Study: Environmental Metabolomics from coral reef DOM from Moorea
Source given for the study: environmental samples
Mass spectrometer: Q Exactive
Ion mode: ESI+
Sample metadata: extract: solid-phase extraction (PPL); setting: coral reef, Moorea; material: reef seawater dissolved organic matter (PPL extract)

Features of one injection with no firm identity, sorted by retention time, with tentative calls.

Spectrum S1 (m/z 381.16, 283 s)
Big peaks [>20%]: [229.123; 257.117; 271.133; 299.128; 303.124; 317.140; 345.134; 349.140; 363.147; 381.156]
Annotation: Reads as calcium adduct ion (CaC15H32NO5Cl+).

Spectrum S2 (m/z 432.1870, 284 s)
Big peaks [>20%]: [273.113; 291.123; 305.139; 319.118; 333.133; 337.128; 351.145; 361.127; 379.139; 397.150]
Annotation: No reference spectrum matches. No confident formula.

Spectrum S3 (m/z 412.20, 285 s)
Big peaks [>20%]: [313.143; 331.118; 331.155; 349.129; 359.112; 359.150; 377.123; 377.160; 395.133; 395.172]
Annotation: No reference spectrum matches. No confident formula.
